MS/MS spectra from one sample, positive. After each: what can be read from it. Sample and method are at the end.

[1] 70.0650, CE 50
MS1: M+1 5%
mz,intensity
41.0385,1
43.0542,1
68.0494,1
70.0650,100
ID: Composition C4H8N+; not identified further. May be an in-source fragment. Eluted at 87 s.
Peaks:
  m/z 70.0650 C4H8N+ (precursor)
  m/z 43.0542 C3H7+ loss of HCN
  m/z 41.0385 C3H5+ loss of CH3N

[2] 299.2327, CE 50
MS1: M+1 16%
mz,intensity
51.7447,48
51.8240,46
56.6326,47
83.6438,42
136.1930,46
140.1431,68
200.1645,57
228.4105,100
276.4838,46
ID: Composition C16H31N2O3+; not identified further. This scan alone may not settle the call. Much of the strong signal is not assigned to this ion. Eluted at 86 s.

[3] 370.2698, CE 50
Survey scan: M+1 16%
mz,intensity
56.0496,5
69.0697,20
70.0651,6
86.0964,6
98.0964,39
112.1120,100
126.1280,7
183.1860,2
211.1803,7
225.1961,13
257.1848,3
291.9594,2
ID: Ion C19H36N3O4+, likely [M+H]+ of C19H35N3O4; structure open. Eluted at 86 s.
Peaks:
  m/z 225.1961 C13H25N2O+ loss of C6H11NO3
  m/z 211.1803 C12H23N2O+ loss of C7H13NO3
  m/z 126.1280 C8H16N+
  m/z 112.1120 C7H14N+
  m/z 98.0964 C6H12N+
  m/z 86.0964 C5H12N+
  m/z 70.0651 C4H8N+
  m/z 69.0697 C5H9+
  m/z 56.0496 C3H6N+

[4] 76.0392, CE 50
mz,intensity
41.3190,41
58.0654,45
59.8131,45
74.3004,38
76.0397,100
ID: Best ion formula, uncertain: C2H6NO2+. This scan alone may not settle the call. Much of the strong signal is not assigned to this ion. Eluted at 86 s.

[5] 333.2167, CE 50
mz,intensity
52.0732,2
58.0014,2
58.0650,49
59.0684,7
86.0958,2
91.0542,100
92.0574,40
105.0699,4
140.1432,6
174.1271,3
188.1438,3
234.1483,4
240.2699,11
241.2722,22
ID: Best ion formula, uncertain: C19H29N2O3+. The spectrum may be mixed. Eluted at 87 s.
Peaks:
  m/z 234.1483 C14H20NO2+ loss of C5H9NO
  m/z 140.1432 C9H18N+ loss of C10H11NO3
  m/z 91.0542 C7H7+
  m/z 58.0650 C3H8N+

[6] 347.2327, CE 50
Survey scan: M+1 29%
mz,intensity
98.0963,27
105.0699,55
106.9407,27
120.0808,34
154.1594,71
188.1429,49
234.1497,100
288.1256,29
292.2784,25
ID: Ion C20H31N2O3+, likely [M+H]+ of C20H30N2O3; structure open. Class: Carboxylic acids and derivatives. Eluted at 86 s.
Peaks:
  m/z 188.1429 C13H18N+ loss of C7H13NO3
  m/z 154.1594 C10H20N+ loss of C10H11NO3
  m/z 120.0808 C8H10N+
  m/z 105.0699 C8H9+
  m/z 98.0963 C6H12N+

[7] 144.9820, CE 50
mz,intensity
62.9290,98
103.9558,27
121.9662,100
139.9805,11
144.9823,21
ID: Reads as inorganic or metal-containing ion. Eluted at 87 s.

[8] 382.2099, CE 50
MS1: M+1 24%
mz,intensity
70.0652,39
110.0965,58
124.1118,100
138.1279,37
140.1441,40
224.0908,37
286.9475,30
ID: [M+K]+ of C17H33N3O4; a weak lead is Leu-Ile-Val, CCC(C)C(NC(=O)C(N)CC(C)C)C(=O)NC(C(=O)O)C(C)C or something close to it. Another ion of the same compound would help confirm this. Eluted at 86 s.
Peaks:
  m/z 140.1441 C9H18N+
  m/z 138.1279 C9H16N+
  m/z 124.1118 C8H14N+
  m/z 110.0965 C7H12N+
  m/z 70.0652 C4H8N+

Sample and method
Species: Escherichia coli
Acquired on: Thermo Orbitrap Exploris 240
Dose: 4x MIC
Strain: clinical isolate
Material: culture supernatant
Time: 2 h
This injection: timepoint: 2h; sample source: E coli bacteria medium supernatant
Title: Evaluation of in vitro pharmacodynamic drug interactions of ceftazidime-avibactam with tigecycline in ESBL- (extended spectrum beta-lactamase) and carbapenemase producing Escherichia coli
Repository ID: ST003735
